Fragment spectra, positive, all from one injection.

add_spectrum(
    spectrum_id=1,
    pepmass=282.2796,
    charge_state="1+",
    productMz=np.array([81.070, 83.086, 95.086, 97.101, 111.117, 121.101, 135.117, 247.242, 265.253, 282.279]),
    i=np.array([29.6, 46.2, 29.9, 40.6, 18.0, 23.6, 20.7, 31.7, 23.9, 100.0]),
    assignment=["C6H9+", "C6H11+", "C7H11+", "C7H13+", "C8H15+", "", "C10H15+", "C18H31+", "C18H33O+", "precursor"]
)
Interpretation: A weak lead: FA 18:1 amide, C18H35NO, [M+H]+. Estimated probability 0.52. Observed at 591 s.

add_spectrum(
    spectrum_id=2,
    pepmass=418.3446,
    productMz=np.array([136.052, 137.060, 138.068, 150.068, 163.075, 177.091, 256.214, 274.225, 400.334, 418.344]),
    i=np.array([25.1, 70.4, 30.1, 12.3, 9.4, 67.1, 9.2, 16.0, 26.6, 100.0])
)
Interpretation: Mass differences fit H2O to 400.334. Formula candidates: C23H49NO3P+ (score 0.15, explains 87%); C25H44N3O2+ (score 0.10, explains 92%). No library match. Observed at 595 s.

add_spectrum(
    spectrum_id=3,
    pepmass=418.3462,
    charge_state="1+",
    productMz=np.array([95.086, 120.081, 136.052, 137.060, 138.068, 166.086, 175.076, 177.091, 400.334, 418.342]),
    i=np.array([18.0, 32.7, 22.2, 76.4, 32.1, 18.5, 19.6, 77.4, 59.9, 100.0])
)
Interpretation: Low-mass fragments fit 120.081 C8H10N+, 95.086 C7H11+. Commonly read as 120.081 (phenylalanine immonium), though other structures fit. Formula: undetermined. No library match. Observed at 598 s.

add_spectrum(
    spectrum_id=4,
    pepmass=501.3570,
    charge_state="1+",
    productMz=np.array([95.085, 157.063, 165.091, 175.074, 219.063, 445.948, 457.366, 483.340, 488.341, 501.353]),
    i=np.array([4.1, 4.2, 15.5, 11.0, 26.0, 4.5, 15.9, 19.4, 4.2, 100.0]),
    assignment=["C7H11+", "C9H10NaO+", "C10H13O2+", "C9H12NaO2+", "C10H12NaO4+", "", "C28H50NaO3+", "", "", "precursor"]
)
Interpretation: Ion C29H50NaO5+, likely [M+Na]+ of C29H50O5; structure open. Estimated probability 0.80. Observed at 601 s.

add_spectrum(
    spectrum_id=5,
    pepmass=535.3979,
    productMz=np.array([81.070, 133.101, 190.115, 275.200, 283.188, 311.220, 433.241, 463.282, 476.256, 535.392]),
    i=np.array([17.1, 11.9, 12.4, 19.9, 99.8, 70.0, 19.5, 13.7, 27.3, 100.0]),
    assignment=["C6H9+", "C10H13+", "", "", "C14H28NaO4+", "C16H32NaO4+", "", "", "", "precursor"]
)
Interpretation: Ion formula probably C30H56NaO6+. Estimated probability 0.50. Observed at 610 s.

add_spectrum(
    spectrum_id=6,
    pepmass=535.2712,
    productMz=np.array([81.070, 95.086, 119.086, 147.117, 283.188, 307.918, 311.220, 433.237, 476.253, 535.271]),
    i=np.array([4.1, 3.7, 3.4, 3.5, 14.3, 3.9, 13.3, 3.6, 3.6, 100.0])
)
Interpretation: Low-mass fragments fit 147.117 C11H15+, 119.086 C9H11+, 95.086 C7H11+, 81.070 C6H9+. Formula: undetermined. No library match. Observed at 611 s.

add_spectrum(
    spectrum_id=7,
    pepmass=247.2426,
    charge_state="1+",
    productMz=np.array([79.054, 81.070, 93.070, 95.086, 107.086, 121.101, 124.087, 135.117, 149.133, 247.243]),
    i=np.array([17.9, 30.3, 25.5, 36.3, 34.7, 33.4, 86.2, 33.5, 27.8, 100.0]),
    assignment=["C6H7+", "C6H9+", "C7H9+", "C7H11+", "C8H11+", "", "", "C10H15+", "C11H17+", "precursor"]
)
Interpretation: The ion is C18H31+. Estimated probability 1.00. Observed at 611 s.
Possible structures (probability): octadeca-7,9,12-trien-6-ol, CCCCCC=CCC=CC=CC(O)CCCCC as [M+H-H2O]+: 0.16; octadeca-9,12,15-trien-8-ol, CCC=CCC=CCC=CC(O)CCCCCCC as [M+H-H2O]+: 0.08; octadeca-3,6,9,12-tetraene, CCC=CCC=CCC=CCC=CCCCCC as [M+H]+: 0.06; something else: 0.70

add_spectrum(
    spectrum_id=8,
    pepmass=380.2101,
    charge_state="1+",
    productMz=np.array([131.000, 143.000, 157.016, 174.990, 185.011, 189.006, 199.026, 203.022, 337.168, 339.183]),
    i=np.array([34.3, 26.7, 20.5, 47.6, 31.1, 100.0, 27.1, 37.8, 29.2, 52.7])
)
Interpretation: Likely metal adduct ion. Estimated probability 0.87. Observed at 613 s.

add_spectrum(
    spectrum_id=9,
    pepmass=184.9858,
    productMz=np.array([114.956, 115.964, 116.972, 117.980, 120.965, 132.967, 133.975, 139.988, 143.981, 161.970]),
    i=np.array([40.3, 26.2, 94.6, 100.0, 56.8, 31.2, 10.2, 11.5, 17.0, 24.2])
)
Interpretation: Likely inorganic or metal-containing ion. Estimated probability 0.80. Observed at 619 s.

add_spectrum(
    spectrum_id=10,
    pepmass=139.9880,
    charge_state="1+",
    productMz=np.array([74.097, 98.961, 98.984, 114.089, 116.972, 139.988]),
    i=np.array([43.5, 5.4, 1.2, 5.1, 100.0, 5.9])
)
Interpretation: Likely inorganic or metal-containing ion. Estimated probability 0.80. Observed at 619 s.

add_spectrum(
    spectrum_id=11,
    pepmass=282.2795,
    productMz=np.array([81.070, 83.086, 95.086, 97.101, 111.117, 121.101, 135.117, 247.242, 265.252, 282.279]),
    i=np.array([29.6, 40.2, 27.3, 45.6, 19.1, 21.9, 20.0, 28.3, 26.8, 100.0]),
    assignment=["C6H9+", "C6H11+", "C7H11+", "C7H13+", "C8H15+", "", "C10H15+", "C18H31+", "C18H33O+", "precursor"]
)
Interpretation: A weak lead: FA 18:1 amide, C18H35NO, [M+H]+. Estimated probability 0.51. Observed at 621 s.

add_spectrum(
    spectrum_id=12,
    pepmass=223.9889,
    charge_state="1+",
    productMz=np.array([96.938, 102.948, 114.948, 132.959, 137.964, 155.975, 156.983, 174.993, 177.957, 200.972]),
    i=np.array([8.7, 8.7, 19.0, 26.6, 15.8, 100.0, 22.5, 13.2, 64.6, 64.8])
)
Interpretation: Likely inorganic or metal-containing ion. Estimated probability 0.80. Observed at 627 s.

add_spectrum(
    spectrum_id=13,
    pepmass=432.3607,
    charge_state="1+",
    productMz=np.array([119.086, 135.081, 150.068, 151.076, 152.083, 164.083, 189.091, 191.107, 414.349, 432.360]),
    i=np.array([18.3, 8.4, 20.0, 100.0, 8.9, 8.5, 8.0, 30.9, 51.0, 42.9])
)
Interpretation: Mass differences fit H2O to 414.349. Formula candidates: C26H46N3O2+ (score 0.55, explains 100%). Top candidate: [M+H]+ of C26H45N3O2. Assuming C26H46N3O2+: fragments: 414.349 C26H44N3O+, 191.107 C12H15O2+, 189.091 C12H13O2+, 152.083 C7H10N3O+, 151.076 C9H11O2+, 135.081 C9H11O+, 119.086 C9H11+. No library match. Observed at 631 s.

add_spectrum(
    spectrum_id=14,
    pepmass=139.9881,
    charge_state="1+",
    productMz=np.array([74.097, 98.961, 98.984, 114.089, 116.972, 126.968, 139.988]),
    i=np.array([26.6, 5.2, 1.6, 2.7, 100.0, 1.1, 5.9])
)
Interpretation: Likely inorganic or metal-containing ion. A better scan would help confirm this. Estimated probability 0.78. Observed at 634 s.

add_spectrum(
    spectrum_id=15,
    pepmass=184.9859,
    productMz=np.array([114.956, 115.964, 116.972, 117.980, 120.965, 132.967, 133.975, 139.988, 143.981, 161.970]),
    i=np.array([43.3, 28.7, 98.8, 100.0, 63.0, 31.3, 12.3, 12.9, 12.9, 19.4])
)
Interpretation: Likely inorganic or metal-containing ion. Estimated probability 0.80. Observed at 634 s.

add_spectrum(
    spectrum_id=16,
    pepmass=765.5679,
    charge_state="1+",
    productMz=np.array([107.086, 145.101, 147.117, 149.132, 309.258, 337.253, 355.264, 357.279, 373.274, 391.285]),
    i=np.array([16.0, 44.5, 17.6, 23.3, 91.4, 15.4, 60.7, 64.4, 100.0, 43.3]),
    assignment=["C8H11+", "C11H13+", "C11H15+", "C11H17+", "C23H33+", "C24H33O+", "C24H35O2+", "C24H37O2+", "C24H37O3+", "C24H39O4+"]
)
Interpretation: Ion formula probably C48H77O7+. Estimated probability 0.66. Observed at 637 s.
Possible structures for C48H76O7 [M+H]+ (probability): CC(CCC(=O)OC1CCC2(C)C(CCC3C2CC(O)C2(C)C(C(C)CCC(=O)O)CCC32)C1)C1CCC2C3CCC4CC(O)CCC4(C)C3CC(=O)C12C: 0.19; CC(CCC(=O)O)C1CCC2C3C(O)CC4CC(OC(=O)CCC(C)C5CCC6C7CCC8CC(O)CCC8(C)C7CC(=O)C56C)CCC4(C)C3CCC12C (in silico): 0.04; something else: 0.77

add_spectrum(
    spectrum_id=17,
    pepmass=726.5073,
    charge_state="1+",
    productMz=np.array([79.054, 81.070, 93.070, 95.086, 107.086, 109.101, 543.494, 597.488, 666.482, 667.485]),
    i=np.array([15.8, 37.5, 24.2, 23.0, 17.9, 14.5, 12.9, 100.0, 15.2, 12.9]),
    assignment=["C6H7+", "C6H9+", "C7H9+", "C7H11+", "C8H11+", "C8H13+", "", "", "", ""]
)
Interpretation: Ion C40H73NO8P+, likely [M+NH4]+ of C40H69O8P; structure open. Estimated probability 0.71. Observed at 637 s.

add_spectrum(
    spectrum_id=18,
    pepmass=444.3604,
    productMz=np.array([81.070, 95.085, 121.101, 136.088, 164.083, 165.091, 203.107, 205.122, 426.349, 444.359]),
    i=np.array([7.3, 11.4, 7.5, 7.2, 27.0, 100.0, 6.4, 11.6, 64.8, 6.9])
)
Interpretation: Mass differences fit H2O to 426.349. Formula candidates: C27H46N3O2+ (score 0.65, explains 80%). Top candidate: [M+H]+ of C27H45N3O2. Assuming C27H46N3O2+: peaks explained: 426.349 C27H44N3O+, 205.122 C13H17O2+, 203.107 C13H15O2+, 165.091 C10H13O2+, 95.085 C7H11+, 81.070 C6H9+. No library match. Observed at 639 s.

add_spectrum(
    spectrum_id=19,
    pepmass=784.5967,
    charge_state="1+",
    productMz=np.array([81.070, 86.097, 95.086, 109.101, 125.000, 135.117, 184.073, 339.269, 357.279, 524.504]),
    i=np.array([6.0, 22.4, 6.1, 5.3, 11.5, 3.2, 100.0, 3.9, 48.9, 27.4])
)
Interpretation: Low-mass fragments fit 109.101 C8H13+, 95.086 C7H11+, 86.097 C5H12N+, 81.070 C6H9+. Formula: undetermined. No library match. Observed at 643 s.

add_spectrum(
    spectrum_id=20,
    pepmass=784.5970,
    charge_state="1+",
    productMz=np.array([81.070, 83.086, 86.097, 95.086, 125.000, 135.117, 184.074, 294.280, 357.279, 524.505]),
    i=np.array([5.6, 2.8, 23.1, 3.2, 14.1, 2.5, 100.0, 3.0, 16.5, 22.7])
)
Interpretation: Low-mass fragments fit 86.097 C5H12N+, 81.070 C6H9+. Formula: undetermined. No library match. Observed at 645 s.

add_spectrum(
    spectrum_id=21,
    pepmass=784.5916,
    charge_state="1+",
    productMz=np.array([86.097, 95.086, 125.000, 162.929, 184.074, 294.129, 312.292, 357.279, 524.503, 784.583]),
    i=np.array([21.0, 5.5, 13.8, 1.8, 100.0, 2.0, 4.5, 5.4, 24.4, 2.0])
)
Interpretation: Low-mass fragments fit 95.086 C7H11+, 86.097 C5H12N+. Formula: undetermined. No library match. Observed at 646 s.

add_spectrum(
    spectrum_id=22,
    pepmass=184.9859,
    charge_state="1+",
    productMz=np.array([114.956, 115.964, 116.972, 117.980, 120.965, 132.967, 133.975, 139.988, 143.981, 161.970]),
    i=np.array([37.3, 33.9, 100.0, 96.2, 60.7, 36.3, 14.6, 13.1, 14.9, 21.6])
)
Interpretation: Likely inorganic or metal-containing ion. Estimated probability 0.80. Observed at 648 s.

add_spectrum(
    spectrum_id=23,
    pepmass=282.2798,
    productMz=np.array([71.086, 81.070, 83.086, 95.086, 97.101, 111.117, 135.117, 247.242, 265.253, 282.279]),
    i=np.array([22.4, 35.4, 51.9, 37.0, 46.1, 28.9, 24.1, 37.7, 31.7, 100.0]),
    assignment=["C5H11+", "C6H9+", "C6H11+", "C7H11+", "C7H13+", "C8H15+", "C10H15+", "C18H31+", "C18H33O+", "precursor"]
)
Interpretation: A weak lead: FA 18:1 amide, C18H35NO, [M+H]+. Estimated probability 0.52. Observed at 651 s.

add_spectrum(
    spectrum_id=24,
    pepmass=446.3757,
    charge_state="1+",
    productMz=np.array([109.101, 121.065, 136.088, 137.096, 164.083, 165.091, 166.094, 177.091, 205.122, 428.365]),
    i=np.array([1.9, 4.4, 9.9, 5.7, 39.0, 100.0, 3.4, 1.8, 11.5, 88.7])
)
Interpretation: Mass differences fit H2O to 428.365. Formula candidates: C27H48N3O2+ (score 0.85, explains 96%). Top candidate: [M+H]+ of C27H47N3O2. Assuming C27H48N3O2+: peaks explained: 428.365 C27H46N3O+, 205.122 C13H17O2+, 165.091 C10H13O2+, 137.096 C9H13O+, 121.065 C8H9O+. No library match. Observed at 656 s.

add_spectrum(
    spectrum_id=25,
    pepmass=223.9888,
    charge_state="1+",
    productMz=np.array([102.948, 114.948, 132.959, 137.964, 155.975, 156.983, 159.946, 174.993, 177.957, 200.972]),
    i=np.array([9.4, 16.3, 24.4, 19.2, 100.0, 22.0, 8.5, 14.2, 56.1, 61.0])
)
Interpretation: Likely inorganic or metal-containing ion. Estimated probability 0.80. Observed at 657 s.

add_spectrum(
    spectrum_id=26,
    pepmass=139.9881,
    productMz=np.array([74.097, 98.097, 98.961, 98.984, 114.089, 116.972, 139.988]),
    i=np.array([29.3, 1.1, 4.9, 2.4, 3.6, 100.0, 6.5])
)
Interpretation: Likely inorganic or metal-containing ion. A better scan would help confirm this. Estimated probability 0.78. Observed at 663 s.

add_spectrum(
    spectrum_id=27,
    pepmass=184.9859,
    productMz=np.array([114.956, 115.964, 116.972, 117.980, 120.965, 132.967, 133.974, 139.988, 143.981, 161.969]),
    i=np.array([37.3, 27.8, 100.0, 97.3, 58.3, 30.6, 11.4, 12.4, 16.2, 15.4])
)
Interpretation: Likely inorganic or metal-containing ion. Estimated probability 0.80. Observed at 664 s.

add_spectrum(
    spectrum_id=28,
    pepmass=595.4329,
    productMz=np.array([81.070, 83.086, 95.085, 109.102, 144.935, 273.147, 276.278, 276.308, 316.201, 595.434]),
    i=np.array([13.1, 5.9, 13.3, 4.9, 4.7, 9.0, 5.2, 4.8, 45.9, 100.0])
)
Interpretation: Low-mass fragments fit 109.102 C8H13+, 95.085 C7H11+, 83.086 C6H11+, 81.070 C6H9+. Formula candidates: C36H60NaO5+ (score 0.12, explains 61%). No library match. Observed at 667 s.

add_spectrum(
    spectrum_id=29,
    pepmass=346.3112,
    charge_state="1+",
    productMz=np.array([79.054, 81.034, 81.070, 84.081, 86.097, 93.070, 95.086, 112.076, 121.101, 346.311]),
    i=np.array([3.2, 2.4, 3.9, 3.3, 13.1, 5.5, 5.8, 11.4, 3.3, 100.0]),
    assignment=["C6H7+", "C5H5O+", "C6H9+", "C5H10N+", "C5H12N+", "C7H9+", "C7H11+", "C6H10NO+", "", "precursor"]
)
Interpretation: Ion C23H40NO+, likely [M+H]+ of C23H39NO; structure open. Likely class: Piperidines. Estimated probability 0.94. Observed at 670 s.

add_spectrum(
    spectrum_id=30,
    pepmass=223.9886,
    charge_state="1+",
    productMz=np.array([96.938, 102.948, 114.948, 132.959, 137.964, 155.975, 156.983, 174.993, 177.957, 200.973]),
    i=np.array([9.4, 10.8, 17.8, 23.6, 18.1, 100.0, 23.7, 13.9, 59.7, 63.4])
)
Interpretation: Likely inorganic or metal-containing ion. Estimated probability 0.80. Observed at 673 s.

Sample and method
Listed for the study as a whole: Homo sapiens, Solanum lycopersicum
MS platform: Q Exactive
Material: mixture of extracts
Extract: 70/30 methanol/water, SPE
Group: mixture percent fecal 1_fecal 2_tomato_serum: 0_50_0_50
Method: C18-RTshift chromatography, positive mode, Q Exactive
Data set: Gradient benchmark dataset for ordination methods (q-Orbitrap data only)
